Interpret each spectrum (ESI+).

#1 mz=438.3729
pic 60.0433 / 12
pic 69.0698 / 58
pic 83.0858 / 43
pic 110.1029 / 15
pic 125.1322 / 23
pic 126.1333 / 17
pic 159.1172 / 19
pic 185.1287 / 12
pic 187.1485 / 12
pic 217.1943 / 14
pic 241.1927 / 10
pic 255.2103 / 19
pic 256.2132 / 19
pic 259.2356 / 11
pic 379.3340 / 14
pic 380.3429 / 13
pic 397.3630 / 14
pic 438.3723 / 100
Best ion formula, uncertain: C30H48NO+. Confidence 0.64. It comes off at 13.1 min.
Annotated peaks: 438.3723 = C30H48NO+ precursor; 380.3429 = C28H44+•; 379.3340 = C28H43+ loss of C2H5NO; 255.2103 = C19H27+; 217.1943 = C16H25+; 187.1485 = C14H19+; 159.1172 = C12H15+; 125.1322 = C9H17+; 83.0858 = C6H11+; 69.0698 = C5H9+

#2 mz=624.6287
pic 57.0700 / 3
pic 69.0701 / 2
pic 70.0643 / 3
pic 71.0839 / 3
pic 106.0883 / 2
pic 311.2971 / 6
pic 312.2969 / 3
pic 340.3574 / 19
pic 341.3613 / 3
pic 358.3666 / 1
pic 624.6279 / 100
[M+H]+ of C40H81NO3; a weak lead is 2-[2-hydroxyethyl(octadecyl)amino]ethyl octadecanoate, CCCCCCCCCCCCCCCCCCN(CCO)CCOC(=O)CCCCCCCCCCCCCCCCC or something close to it. Likely class: Fatty Acyls. Confidence 0.69. It comes off at 13.1 min.
Annotated peaks: 624.6279 = C40H82NO3+ precursor; 358.3666 = C22H48NO2+; 340.3574 = C22H46NO+; 70.0643 = C4H8N+; 69.0701 = C5H9+; 57.0700 = C4H9+
Candidates for C40H81NO3 [M+H]+, with the chance of each: 2-[2-hydroxyethyl(octadecyl)amino]ethyl octadecanoate, CCCCCCCCCCCCCCCCCCN(CCO)CCOC(=O)CCCCCCCCCCCCCCCCC: 0.69; something else: 0.31

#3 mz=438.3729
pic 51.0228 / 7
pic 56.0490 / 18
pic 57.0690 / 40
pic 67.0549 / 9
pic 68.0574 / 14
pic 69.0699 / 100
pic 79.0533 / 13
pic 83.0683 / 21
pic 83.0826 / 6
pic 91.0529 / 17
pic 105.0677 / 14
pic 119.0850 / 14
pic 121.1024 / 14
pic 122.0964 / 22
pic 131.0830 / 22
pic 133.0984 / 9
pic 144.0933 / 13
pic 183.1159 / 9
Best ion formula, uncertain: C30H48NO+. A better scan would help confirm this. Confidence 0.79. It comes off at 13.0 min.
Annotated peaks: 183.1159 = C14H15+; 144.0933 = C11H12+•; 122.0964 = C8H12N+; 119.0850 = C9H11+; 79.0533 = C6H7+; 69.0699 = C5H9+; 67.0549 = C5H7+; 57.0690 = C4H9+; 56.0490 = C3H6N+; 51.0228 = C4H3+

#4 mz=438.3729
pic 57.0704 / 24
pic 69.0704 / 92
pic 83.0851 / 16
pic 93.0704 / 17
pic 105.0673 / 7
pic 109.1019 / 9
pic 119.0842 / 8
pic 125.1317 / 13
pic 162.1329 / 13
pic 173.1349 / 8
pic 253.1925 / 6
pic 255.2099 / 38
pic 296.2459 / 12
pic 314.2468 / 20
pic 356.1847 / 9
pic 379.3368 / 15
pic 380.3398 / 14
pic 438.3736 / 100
Best ion formula, uncertain: C30H48NO+. Confidence 0.67. It comes off at 13.1 min.
Annotated peaks: 438.3736 = C30H48NO+ precursor; 379.3368 = C28H43+ loss of C2H5NO; 314.2468 = C21H32NO+; 255.2099 = C19H27+; 125.1317 = C9H17+; 109.1019 = C8H13+; 93.0704 = C7H9+; 83.0851 = C6H11+; 69.0704 = C5H9+; 57.0704 = C4H9+

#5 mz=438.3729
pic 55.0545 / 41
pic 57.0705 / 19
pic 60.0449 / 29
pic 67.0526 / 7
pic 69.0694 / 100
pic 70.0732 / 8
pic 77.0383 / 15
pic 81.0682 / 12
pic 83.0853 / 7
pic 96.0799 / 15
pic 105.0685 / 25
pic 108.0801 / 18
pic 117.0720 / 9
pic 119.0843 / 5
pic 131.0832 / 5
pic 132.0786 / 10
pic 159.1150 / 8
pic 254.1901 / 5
Best ion formula, uncertain: C30H48NO+. Confidence 0.57. It comes off at 13.1 min.
Annotated peaks: 254.1901 = C18H24N+; 108.0801 = C7H10N+; 96.0799 = C6H10N+; 83.0853 = C6H11+; 77.0383 = C6H5+; 69.0694 = C5H9+; 60.0449 = C2H6NO+; 57.0705 = C4H9+; 55.0545 = C4H7+

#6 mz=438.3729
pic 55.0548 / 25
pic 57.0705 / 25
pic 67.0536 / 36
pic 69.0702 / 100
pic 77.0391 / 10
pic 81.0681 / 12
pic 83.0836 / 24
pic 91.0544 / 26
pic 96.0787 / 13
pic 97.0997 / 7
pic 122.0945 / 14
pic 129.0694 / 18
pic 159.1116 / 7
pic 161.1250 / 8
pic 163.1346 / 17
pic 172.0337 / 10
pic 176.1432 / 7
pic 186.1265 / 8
Best ion formula, uncertain: C30H48NO+. Confidence 0.56. It comes off at 13.1 min.
Annotated peaks: 186.1265 = C13H16N+; 176.1432 = C12H18N+; 163.1346 = C11H17N+•; 129.0694 = C10H9+; 91.0544 = C7H7+; 77.0391 = C6H5+; 69.0702 = C5H9+; 67.0536 = C5H7+; 57.0705 = C4H9+; 55.0548 = C4H7+
Candidates for C30H49NO2 [M+H-H2O]+, with the chance of each: CC(C)C(C)C1(C)CC1C(C)C1CCC2C3CC(=NO)C4=CC(O)CCC4(C)C3CCC12C: 0.11; something else: 0.89

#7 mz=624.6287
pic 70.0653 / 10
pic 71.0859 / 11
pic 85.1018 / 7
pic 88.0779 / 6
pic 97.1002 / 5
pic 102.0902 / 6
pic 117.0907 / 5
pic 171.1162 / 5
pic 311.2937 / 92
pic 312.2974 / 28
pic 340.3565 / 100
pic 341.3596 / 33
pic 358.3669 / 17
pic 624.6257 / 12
[M+H]+ of C40H81NO3; a weak lead is 2-[2-hydroxyethyl(octadecyl)amino]ethyl octadecanoate, CCCCCCCCCCCCCCCCCCN(CCO)CCOC(=O)CCCCCCCCCCCCCCCCC or something close to it. Likely class: Fatty Acyls. Confidence 0.70. It comes off at 13.1 min.
Annotated peaks: 624.6257 = C40H82NO3+ precursor; 358.3669 = C22H48NO2+; 340.3565 = C22H46NO+; 311.2937 = C20H39O2+; 117.0907 = C6H13O2+; 97.1002 = C7H13+; 85.1018 = C6H13+; 71.0859 = C5H11+; 70.0653 = C4H8N+
Candidates for C40H81NO3 [M+H]+, with the chance of each: 2-[2-hydroxyethyl(octadecyl)amino]ethyl octadecanoate, CCCCCCCCCCCCCCCCCCN(CCO)CCOC(=O)CCCCCCCCCCCCCCCCC: 0.70; something else: 0.30

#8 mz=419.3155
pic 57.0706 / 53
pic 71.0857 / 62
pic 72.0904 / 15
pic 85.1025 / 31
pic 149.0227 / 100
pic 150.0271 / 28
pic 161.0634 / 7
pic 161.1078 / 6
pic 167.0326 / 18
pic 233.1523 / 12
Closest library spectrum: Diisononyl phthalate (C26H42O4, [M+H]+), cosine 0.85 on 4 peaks; too weak to name it. Tentative formulas, best first: C26H43O4+ (54% of fragment height). Top candidate: [M+H]+ of C26H42O4. Assuming C26H43O4+: main product ions: 233.1523 C15H21O2+, 149.0227 C8H5O3+, 71.0857 C5H11+, 57.0706 C4H9+. It comes off at 13.1 min.

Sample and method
Species: Tunicata
Instrument: 6545 Q-TOF LC/MS
Preparation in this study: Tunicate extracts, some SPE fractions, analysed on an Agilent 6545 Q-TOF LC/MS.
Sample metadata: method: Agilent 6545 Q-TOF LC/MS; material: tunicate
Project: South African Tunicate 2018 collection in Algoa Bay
